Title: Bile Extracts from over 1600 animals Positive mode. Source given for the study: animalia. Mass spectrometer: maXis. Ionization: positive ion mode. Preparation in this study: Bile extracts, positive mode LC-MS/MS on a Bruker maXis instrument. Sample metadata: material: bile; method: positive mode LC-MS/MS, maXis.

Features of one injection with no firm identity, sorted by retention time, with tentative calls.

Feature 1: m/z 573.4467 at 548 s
strong (>30%): 261.1435 [C14H22NaO3+] 573.4496 [C34H62NaO5+ (precursor)]
medium (5-30%): 200.9495 261.0656 262.1491 275.1586 [C15H24NaO3+] 289.1809 319.2242 570.4441 571.4608
weak (<5%): 165.0876 [C8H14NaO2+] 208.0543 252.8750 263.1546 279.2171 [C14H31O5+] 291.1770 294.2802
Result: Ion formula probably C34H62NaO5+. This scan alone may not settle the call.

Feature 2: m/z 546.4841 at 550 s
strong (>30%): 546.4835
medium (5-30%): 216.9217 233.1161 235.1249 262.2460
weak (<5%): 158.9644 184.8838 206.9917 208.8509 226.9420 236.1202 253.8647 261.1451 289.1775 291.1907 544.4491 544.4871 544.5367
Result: Ion formula probably C33H65NNaO3+. This scan alone may not settle the call.

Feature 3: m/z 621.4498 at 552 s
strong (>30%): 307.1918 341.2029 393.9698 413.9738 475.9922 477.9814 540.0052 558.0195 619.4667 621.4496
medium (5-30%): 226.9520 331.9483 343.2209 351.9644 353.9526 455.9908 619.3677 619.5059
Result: Ion formula probably C38H62NaO5+. Another ion of the same compound would help confirm this. Much of the strong signal is not assigned to this ion.

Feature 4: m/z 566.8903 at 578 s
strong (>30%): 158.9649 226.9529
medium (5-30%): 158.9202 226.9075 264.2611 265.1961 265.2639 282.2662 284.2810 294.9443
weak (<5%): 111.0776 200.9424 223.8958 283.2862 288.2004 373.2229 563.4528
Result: Reads as salt cluster ion (C8H8O16Na9+).

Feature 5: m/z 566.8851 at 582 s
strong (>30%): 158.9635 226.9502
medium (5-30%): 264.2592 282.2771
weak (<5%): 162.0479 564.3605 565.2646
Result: Likely inorganic or metal-containing ion.

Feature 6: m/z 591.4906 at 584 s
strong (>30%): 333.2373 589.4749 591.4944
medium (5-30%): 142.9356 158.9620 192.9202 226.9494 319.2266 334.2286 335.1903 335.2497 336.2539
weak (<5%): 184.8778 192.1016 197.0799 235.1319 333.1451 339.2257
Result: Ion formula probably C37H67O5+. This scan alone may not settle the call. Much of the strong signal is not assigned to this ion.

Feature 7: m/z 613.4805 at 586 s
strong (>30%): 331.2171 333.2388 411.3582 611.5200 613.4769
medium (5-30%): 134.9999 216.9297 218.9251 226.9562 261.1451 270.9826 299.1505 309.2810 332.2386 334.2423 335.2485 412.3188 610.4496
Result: Ion formula probably C37H66NaO5+. Another ion of the same compound would help confirm this. Much of the strong signal is not assigned to this ion.

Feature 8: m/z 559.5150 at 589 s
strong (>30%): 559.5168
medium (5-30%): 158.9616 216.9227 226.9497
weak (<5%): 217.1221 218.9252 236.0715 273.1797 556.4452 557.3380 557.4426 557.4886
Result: Likely inorganic or metal-containing ion.

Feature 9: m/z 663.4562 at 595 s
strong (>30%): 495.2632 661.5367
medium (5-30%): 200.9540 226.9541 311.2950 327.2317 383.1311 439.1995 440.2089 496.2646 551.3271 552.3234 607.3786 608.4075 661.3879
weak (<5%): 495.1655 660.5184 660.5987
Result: Ion formula probably C42H64O4P+. This scan alone may not settle the call.

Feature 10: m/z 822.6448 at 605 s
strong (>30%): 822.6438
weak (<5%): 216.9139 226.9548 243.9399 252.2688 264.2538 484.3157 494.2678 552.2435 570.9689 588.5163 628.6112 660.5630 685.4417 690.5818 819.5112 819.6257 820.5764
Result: Ion formula probably C46H89NNaO9+. This scan alone may not settle the call.

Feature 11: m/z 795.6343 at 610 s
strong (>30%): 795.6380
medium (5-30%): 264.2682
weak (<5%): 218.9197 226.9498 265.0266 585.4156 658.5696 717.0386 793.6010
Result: Ion formula probably C46H88N2O6P+.

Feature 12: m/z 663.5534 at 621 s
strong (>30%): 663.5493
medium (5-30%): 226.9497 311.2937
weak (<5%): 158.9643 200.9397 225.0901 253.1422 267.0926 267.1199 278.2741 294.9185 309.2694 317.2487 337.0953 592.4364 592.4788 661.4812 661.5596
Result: Ion formula probably C41H75O6+. This scan alone may not settle the call.

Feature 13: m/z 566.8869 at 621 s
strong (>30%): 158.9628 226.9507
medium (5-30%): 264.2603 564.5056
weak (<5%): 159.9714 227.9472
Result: Likely inorganic or metal-containing ion.

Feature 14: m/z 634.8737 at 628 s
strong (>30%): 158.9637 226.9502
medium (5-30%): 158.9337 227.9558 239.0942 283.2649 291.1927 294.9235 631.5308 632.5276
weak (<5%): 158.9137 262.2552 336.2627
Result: Likely inorganic or metal-containing ion. This scan alone may not settle the call.

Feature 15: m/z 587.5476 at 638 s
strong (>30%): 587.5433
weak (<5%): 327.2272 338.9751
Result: Likely inorganic or metal-containing ion. This scan alone may not settle the call.

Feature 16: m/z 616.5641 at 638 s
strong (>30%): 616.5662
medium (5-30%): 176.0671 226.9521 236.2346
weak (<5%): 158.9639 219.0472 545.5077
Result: A weak lead: Cer 40:4;O2, C40H73NO3, [M+H]+.

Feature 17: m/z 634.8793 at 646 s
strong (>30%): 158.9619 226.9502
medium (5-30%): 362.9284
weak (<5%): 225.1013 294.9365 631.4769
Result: Likely inorganic or metal-containing ion.

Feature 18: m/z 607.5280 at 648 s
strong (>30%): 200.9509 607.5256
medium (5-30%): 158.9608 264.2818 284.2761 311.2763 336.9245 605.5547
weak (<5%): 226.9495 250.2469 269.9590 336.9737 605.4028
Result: Likely inorganic or metal-containing ion. This scan alone may not settle the call.

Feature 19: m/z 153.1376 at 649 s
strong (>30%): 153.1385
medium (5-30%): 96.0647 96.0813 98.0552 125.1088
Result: Composition C9H17N2+; not identified further.

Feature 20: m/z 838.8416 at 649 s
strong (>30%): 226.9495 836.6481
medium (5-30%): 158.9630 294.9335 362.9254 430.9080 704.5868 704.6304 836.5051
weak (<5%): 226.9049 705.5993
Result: Reads as salt cluster ion (C12H8O20F6Na11+).

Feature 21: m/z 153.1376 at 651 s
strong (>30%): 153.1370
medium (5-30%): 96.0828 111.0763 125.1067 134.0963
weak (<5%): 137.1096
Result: Composition C9H17N2+; not identified further.

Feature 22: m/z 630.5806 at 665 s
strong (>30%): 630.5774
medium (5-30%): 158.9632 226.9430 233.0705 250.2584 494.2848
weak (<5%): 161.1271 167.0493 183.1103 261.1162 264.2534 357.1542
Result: Ion formula probably C39H77NNaO3+. This scan alone may not settle the call.

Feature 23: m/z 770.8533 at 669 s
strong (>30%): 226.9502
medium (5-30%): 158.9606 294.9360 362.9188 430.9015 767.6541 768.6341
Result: Reads as salt cluster ion (C11H7O18F6Na10+).

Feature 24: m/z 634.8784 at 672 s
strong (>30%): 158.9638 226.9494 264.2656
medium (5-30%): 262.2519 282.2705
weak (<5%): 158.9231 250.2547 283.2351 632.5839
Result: Likely inorganic or metal-containing ion. This scan alone may not settle the call.

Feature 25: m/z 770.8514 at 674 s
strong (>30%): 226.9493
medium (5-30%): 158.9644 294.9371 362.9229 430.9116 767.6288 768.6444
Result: Reads as salt cluster ion (C11H7O18F6Na10+). This scan alone may not settle the call.
